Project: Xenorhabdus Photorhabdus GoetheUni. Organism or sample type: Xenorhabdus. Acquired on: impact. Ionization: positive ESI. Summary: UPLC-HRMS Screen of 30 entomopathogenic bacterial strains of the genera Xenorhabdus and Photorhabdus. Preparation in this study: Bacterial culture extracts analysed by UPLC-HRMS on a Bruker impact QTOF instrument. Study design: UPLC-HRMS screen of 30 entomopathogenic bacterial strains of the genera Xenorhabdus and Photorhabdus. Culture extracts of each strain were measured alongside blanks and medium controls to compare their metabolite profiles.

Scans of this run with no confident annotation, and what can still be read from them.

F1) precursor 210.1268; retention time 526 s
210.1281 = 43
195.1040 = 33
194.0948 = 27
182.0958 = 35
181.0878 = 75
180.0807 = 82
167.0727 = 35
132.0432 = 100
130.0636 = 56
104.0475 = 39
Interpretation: Ion C15H16N+, likely [M+H]+ of C15H15N; structure open.
Fragment ions: m/z 210.1281 C15H16N+ precursor; m/z 194.0948 C14H12N+ (CH4 lost); m/z 182.0958 C13H12N+ (C2H4 lost); m/z 180.0807 C13H10N+ (C2H6 lost); m/z 130.0636 C9H8N+ (C6H8 lost); m/z 104.0475 C7H6N+

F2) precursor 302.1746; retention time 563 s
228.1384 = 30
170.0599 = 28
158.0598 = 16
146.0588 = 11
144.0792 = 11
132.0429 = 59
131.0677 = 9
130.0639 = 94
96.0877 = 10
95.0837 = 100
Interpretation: Candidate ion formulas, none certain: C18H24NO3+ 0.75; C15H28NO3S+ 0.18. The first would be C18H23NO3 as [M+H]+. Assuming C18H24NO3+: assigned ions: 228.1384 C15H18NO+, 170.0599 C11H8NO+, 158.0598 C10H8NO+, 146.0588 C9H8NO+, 144.0792 C10H10N+, 132.0429 C8H6NO+, 130.0639 C9H8N+, 95.0837 C7H11+. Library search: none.

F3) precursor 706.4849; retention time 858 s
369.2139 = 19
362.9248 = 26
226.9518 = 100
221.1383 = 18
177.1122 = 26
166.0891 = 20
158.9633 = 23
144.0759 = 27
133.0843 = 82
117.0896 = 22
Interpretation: Formula: undetermined. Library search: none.
